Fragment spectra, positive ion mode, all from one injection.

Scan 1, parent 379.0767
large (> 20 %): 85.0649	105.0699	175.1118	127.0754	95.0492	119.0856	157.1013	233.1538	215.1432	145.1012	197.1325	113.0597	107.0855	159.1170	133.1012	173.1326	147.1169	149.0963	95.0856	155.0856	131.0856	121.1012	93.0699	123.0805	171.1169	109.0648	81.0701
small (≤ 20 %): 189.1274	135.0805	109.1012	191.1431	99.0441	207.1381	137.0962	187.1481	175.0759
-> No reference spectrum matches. Ranked ion formulas (unconfirmed): C16H20BrN4O2+ (95% of fragment height); C19H20ClO4S+ (95% of fragment height). Small ions: 173.1326 C13H17+, 171.1169 C13H15+, 159.1170 C12H15+, 157.1013 C12H13+, 155.0856 C12H11+, 149.0963 C10H13O+, 147.1169 C11H15+, 145.1012 C11H13+, 137.0962 C9H13O+, 135.0805 C9H11O+, 131.0856 C10H11+, 127.0754 C7H11O2+, 119.0856 C9H11+, 113.0597 C6H9O2+, 109.1012 C8H13+, 109.0648 C7H9O+, 107.0855 C8H11+, 105.0699 C8H9+, 99.0441 C5H7O2+, 95.0856 C7H11+, 95.0492 C6H7O+, 93.0699 C7H9+, 85.0649 C5H9O+, 81.0701 C6H9+. Elutes at 10.2 min.

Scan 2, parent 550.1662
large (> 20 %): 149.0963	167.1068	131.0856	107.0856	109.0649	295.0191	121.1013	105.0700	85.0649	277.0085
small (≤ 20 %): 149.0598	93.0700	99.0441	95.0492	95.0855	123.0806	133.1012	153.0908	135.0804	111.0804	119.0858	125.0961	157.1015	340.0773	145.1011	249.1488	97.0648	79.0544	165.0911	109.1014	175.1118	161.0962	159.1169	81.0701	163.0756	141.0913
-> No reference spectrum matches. No formula scored well. Small ions: 167.1068 C10H15O2+, 165.0911 C10H13O2+, 159.1169 C12H15+, 157.1015 C12H13+, 149.0963 C10H13O+, 145.1011 C11H13+, 141.0913 C8H13O2+, 135.0804 C9H11O+, 131.0856 C10H11+, 125.0961 C8H13O+, 119.0858 C9H11+, 111.0804 C7H11O+, 109.1014 C8H13+, 109.0649 C7H9O+, 107.0856 C8H11+, 105.0700 C8H9+, 99.0441 C5H7O2+, 97.0648 C6H9O+, 95.0855 C7H11+, 95.0492 C6H7O+, 93.0700 C7H9+, 85.0649 C5H9O+, 81.0701 C6H9+, 79.0544 C6H7+. Elutes at 10.2 min.

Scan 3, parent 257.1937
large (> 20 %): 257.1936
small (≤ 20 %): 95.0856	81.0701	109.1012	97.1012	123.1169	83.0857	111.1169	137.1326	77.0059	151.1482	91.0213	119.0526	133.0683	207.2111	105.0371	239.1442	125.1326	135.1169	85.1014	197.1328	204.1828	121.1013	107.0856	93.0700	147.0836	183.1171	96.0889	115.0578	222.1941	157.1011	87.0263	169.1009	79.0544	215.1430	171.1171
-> Ion C15H29OS+, likely [M+H]+ of C15H28OS; structure open. Confidence 0.89. Elutes at 10.2 min.
Fragment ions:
m/z 77.0059 C2H5OS+
m/z 79.0544 C6H7+
m/z 81.0701 C6H9+
m/z 83.0857 C6H11+
m/z 85.1014 C6H13+
m/z 87.0263 C4H7S+
m/z 91.0213 C3H7OS+
m/z 93.0700 C7H9+
m/z 95.0856 C7H11+
m/z 97.1012 C7H13+
m/z 105.0371 C4H9OS+
m/z 107.0856 C8H11+
m/z 109.1012 C8H13+
m/z 111.1169 C8H15+
m/z 115.0578 C6H11S+
m/z 119.0526 C5H11OS+
m/z 123.1169 C9H15+
m/z 125.1326 C9H17+
m/z 133.0683 C6H13OS+
m/z 135.1169 C10H15+
m/z 137.1326 C10H17+
m/z 147.0836 C7H15OS+
m/z 151.1482 C11H19+
m/z 207.2111 C15H27+ (H2OS lost)
m/z 257.1936 C15H29OS+ (precursor)

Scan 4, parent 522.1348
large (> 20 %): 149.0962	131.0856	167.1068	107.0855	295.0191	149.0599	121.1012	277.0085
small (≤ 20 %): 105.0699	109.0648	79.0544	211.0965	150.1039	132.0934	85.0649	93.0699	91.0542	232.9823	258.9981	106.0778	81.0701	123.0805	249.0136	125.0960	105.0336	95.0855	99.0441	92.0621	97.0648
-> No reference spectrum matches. Ranked ion formulas (unconfirmed): C18H30NNaO13P+ (100% of fragment height). Small ions: 167.1068 C10H15O2+, 149.0962 C10H13O+, 131.0856 C10H11+, 109.0648 C7H9O+, 107.0855 C8H11+, 105.0699 C8H9+, 93.0699 C7H9+, 91.0542 C7H7+, 85.0649 C5H9O+, 79.0544 C6H7+. Elutes at 10.2 min.

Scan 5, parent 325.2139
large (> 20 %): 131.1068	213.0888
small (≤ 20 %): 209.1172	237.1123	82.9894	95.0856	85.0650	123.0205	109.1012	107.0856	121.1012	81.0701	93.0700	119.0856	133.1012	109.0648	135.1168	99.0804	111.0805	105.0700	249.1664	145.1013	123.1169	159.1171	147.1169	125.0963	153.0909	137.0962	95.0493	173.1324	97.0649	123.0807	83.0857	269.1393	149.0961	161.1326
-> Ion formula probably C15H34O5P+. This scan alone may not settle the call. Confidence 0.76. Elutes at 10.2 min.
Fragment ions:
m/z 81.0701 C6H9+
m/z 82.9894 H4O3P+
m/z 85.0650 C5H9O+
m/z 93.0700 C7H9+
m/z 95.0856 C7H11+
m/z 107.0856 C8H11+
m/z 109.1012 C8H13+
m/z 119.0856 C9H11+
m/z 123.0205 C3H8O3P+
m/z 131.1068 C7H15O2+
m/z 213.0888 C7H18O5P+

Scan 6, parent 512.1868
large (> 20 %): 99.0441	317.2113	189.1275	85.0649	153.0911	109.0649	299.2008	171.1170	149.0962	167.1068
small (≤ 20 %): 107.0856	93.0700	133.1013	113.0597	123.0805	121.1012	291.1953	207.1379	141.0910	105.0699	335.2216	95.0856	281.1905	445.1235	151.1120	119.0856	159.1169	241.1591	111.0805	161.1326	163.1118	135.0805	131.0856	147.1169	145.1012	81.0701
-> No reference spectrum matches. Ranked ion formulas (unconfirmed): C22H30N3O11+ (100% of fragment height). Small ions: 171.1170 C13H15+, 167.1068 C10H15O2+, 163.1118 C11H15O+, 161.1326 C12H17+, 159.1169 C12H15+, 153.0911 C9H13O2+, 151.1120 C10H15O+, 149.0962 C10H13O+, 147.1169 C11H15+, 145.1012 C11H13+, 141.0910 C8H13O2+, 135.0805 C9H11O+, 131.0856 C10H11+, 119.0856 C9H11+, 113.0597 C6H9O2+, 111.0805 C7H11O+, 109.0649 C7H9O+, 107.0856 C8H11+, 105.0699 C8H9+, 99.0441 C5H7O2+, 95.0856 C7H11+, 93.0700 C7H9+, 85.0649 C5H9O+, 81.0701 C6H9+. Elutes at 10.3 min.

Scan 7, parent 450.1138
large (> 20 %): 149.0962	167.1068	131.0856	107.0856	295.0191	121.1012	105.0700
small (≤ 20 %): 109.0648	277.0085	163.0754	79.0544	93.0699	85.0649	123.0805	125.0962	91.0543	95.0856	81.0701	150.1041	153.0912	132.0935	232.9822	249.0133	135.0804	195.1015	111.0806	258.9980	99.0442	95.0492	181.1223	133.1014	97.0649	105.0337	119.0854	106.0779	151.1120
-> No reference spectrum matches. Ranked ion formulas (unconfirmed): C28H17FNO4+ (100% of fragment height). Small ions: 167.1068 C10H15O2+, 153.0912 C9H13O2+, 149.0962 C10H13O+, 131.0856 C10H11+, 125.0962 C8H13O+, 109.0648 C7H9O+, 107.0856 C8H11+, 105.0700 C8H9+, 95.0856 C7H11+, 93.0699 C7H9+, 91.0543 C7H7+, 85.0649 C5H9O+, 81.0701 C6H9+, 79.0544 C6H7+. Elutes at 10.3 min.

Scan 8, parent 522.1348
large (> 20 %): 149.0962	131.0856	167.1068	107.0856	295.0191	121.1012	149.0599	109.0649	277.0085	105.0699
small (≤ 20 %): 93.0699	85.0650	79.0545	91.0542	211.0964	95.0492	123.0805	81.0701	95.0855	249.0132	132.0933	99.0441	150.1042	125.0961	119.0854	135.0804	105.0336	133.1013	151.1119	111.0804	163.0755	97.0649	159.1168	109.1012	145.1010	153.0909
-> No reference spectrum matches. No formula scored well. Small ions: 167.1068 C10H15O2+, 149.0962 C10H13O+, 135.0804 C9H11O+, 131.0856 C10H11+, 125.0961 C8H13O+, 119.0854 C9H11+, 109.0649 C7H9O+, 107.0856 C8H11+, 105.0699 C8H9+, 99.0441 C5H7O2+, 95.0855 C7H11+, 95.0492 C6H7O+, 93.0699 C7H9+, 91.0542 C7H7+, 85.0650 C5H9O+, 81.0701 C6H9+, 79.0545 C6H7+. Elutes at 10.3 min.

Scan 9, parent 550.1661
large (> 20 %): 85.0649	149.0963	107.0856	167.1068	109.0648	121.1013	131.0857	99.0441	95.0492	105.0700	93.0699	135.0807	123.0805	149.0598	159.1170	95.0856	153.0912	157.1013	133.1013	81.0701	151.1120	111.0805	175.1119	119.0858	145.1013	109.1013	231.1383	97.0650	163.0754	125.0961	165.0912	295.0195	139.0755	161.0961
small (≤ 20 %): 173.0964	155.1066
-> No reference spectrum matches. No formula scored well. Small ions: 167.1068 C10H15O2+, 165.0912 C10H13O2+, 159.1170 C12H15+, 157.1013 C12H13+, 155.1066 C9H15O2+, 153.0912 C9H13O2+, 151.1120 C10H15O+, 149.0963 C10H13O+, 145.1013 C11H13+, 139.0755 C8H11O2+, 135.0807 C9H11O+, 131.0857 C10H11+, 125.0961 C8H13O+, 119.0858 C9H11+, 111.0805 C7H11O+, 109.1013 C8H13+, 109.0648 C7H9O+, 107.0856 C8H11+, 105.0700 C8H9+, 99.0441 C5H7O2+, 97.0650 C6H9O+, 95.0856 C7H11+, 95.0492 C6H7O+, 93.0699 C7H9+, 85.0649 C5H9O+, 81.0701 C6H9+. Elutes at 10.3 min.

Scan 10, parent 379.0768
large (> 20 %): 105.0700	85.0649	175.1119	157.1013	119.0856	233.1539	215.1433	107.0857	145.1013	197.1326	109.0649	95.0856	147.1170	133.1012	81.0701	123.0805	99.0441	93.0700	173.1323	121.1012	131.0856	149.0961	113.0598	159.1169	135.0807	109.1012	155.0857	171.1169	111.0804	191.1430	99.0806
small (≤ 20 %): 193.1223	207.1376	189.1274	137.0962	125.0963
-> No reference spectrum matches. Ranked ion formulas (unconfirmed): C16H20BrN4O2+ (95% of fragment height); C19H20ClO4S+ (95% of fragment height). Small ions: 173.1323 C13H17+, 171.1169 C13H15+, 159.1169 C12H15+, 157.1013 C12H13+, 155.0857 C12H11+, 149.0961 C10H13O+, 147.1170 C11H15+, 145.1013 C11H13+, 137.0962 C9H13O+, 135.0807 C9H11O+, 131.0856 C10H11+, 125.0963 C8H13O+, 119.0856 C9H11+, 113.0598 C6H9O2+, 111.0804 C7H11O+, 109.1012 C8H13+, 109.0649 C7H9O+, 107.0857 C8H11+, 105.0700 C8H9+, 99.0806 C6H11O+, 99.0441 C5H7O2+, 95.0856 C7H11+, 93.0700 C7H9+, 85.0649 C5H9O+, 81.0701 C6H9+. Elutes at 10.4 min.

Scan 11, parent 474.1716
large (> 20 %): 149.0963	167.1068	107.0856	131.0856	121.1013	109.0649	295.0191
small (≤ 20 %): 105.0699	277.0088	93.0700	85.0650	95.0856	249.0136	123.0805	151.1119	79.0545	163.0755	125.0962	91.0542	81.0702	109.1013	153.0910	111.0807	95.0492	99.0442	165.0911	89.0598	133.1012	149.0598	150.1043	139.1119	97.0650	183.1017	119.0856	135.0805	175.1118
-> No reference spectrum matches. Ranked ion formulas (unconfirmed): C19H28N3O11+ (90% of fragment height). The first would be C19H27N3O11 as [M+H]+. Assuming C19H28N3O11+: main product ions: 183.1017 C10H15O3+, 175.1118 C12H15O+, 167.1068 C10H15O2+, 165.0911 C10H13O2+, 163.0755 C10H11O2+, 153.0910 C9H13O2+, 151.1119 C10H15O+, 149.0963 C10H13O+, 149.0598 C9H9O2+, 139.1119 C9H15O+, 135.0805 C9H11O+, 131.0856 C10H11+, 125.0962 C8H13O+, 119.0856 C9H11+, 111.0807 C7H11O+, 109.1013 C8H13+, 109.0649 C7H9O+, 107.0856 C8H11+, 105.0699 C8H9+, 99.0442 C5H7O2+, 97.0650 C6H9O+, 95.0856 C7H11+, 95.0492 C6H7O+, 93.0700 C7H9+, 91.0542 C7H7+, 89.0598 C4H9O2+, 85.0650 C5H9O+, 81.0702 C6H9+, 79.0545 C6H7+. Elutes at 10.4 min.

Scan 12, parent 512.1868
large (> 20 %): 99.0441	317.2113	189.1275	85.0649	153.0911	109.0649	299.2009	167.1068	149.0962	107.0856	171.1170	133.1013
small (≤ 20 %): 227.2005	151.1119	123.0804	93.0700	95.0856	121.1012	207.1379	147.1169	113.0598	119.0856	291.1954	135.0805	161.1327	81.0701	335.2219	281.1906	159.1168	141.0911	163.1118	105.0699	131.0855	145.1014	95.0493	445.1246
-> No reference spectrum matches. Ranked ion formulas (unconfirmed): C22H30N3O11+ (100% of fragment height). Small ions: 171.1170 C13H15+, 167.1068 C10H15O2+, 163.1118 C11H15O+, 161.1327 C12H17+, 159.1168 C12H15+, 153.0911 C9H13O2+, 151.1119 C10H15O+, 149.0962 C10H13O+, 147.1169 C11H15+, 145.1014 C11H13+, 141.0911 C8H13O2+, 135.0805 C9H11O+, 131.0855 C10H11+, 119.0856 C9H11+, 113.0598 C6H9O2+, 109.0649 C7H9O+, 107.0856 C8H11+, 105.0699 C8H9+, 99.0441 C5H7O2+, 95.0856 C7H11+, 95.0493 C6H7O+, 93.0700 C7H9+, 85.0649 C5H9O+, 81.0701 C6H9+. Elutes at 10.4 min.

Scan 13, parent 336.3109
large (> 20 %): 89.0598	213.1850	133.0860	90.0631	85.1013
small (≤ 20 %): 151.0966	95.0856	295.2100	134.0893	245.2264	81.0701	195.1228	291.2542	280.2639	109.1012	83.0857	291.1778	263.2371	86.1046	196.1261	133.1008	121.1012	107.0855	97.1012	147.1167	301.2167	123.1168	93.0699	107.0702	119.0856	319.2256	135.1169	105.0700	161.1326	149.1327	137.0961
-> Likely Triethylene Glycol Monododecyl Ether, CCCCCCCCCCCCOCCOCCOCCO or a close isomer (C18H38O4, [M+NH4]+). Confidence 0.75. Elutes at 10.4 min.
Structure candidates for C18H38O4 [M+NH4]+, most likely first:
Triethylene Glycol Monododecyl Ether, CCCCCCCCCCCCOCCOCCOCCO, p=0.30
other, p=0.70
Fragment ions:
m/z 81.0701 C6H9+
m/z 83.0857 C6H11+
m/z 85.1013 C6H13+
m/z 93.0699 C7H9+
m/z 95.0856 C7H11+
m/z 97.1012 C7H13+
m/z 107.0702 C4H11O3+
m/z 107.0855 C8H11+
m/z 109.1012 C8H13+
m/z 119.0856 C9H11+
m/z 123.1168 C9H15+
m/z 147.1167 C11H15+
m/z 151.0966 C6H15O4+

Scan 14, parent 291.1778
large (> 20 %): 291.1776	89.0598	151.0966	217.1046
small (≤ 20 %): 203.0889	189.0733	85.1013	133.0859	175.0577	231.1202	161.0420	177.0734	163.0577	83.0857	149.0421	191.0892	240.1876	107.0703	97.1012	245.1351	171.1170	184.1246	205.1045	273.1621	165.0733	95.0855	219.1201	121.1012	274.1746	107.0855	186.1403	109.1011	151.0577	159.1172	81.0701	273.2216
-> Ion formula probably C18H27OS+. This scan alone may not settle the call. Elutes at 10.5 min.

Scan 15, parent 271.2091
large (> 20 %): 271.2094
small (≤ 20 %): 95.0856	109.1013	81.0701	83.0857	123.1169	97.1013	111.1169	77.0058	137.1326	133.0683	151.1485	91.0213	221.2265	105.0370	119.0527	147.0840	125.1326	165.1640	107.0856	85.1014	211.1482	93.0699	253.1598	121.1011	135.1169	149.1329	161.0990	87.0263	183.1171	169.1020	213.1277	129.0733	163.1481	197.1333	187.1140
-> Ion C16H31OS+, likely [M+H]+ of C16H30OS; structure open. Confidence 0.88. Elutes at 10.5 min.
Fragment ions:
m/z 77.0058 C2H5OS+
m/z 81.0701 C6H9+
m/z 83.0857 C6H11+
m/z 85.1014 C6H13+
m/z 87.0263 C4H7S+
m/z 91.0213 C3H7OS+
m/z 93.0699 C7H9+
m/z 95.0856 C7H11+
m/z 97.1013 C7H13+
m/z 105.0370 C4H9OS+
m/z 107.0856 C8H11+
m/z 109.1013 C8H13+
m/z 111.1169 C8H15+
m/z 119.0527 C5H11OS+
m/z 123.1169 C9H15+
m/z 125.1326 C9H17+
m/z 129.0733 C7H13S+
m/z 133.0683 C6H13OS+
m/z 135.1169 C10H15+
m/z 137.1326 C10H17+
m/z 147.0840 C7H15OS+
m/z 149.1329 C11H17+
m/z 151.1485 C11H19+
m/z 161.0990 C8H17OS+
m/z 163.1481 C12H19+
m/z 165.1640 C12H21+
m/z 221.2265 C16H29+ (H2OS lost)
m/z 271.2094 C16H31OS+ (precursor)

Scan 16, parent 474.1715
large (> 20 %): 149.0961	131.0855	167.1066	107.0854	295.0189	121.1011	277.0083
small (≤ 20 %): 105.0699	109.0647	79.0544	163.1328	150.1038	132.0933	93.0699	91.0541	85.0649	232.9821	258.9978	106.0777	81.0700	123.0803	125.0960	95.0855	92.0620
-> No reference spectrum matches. No formula scored well. Small ions: 163.1328 C8H19O3+, 149.0961 C10H13O+, 131.0855 C10H11+, 109.0647 C7H9O+, 107.0854 C8H11+, 105.0699 C8H9+, 93.0699 C7H9+, 91.0541 C7H7+, 85.0649 C5H9O+, 79.0544 C6H7+. Elutes at 10.5 min.

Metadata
Source given for the study: environmental samples
Acquired on: Q Exactive
Study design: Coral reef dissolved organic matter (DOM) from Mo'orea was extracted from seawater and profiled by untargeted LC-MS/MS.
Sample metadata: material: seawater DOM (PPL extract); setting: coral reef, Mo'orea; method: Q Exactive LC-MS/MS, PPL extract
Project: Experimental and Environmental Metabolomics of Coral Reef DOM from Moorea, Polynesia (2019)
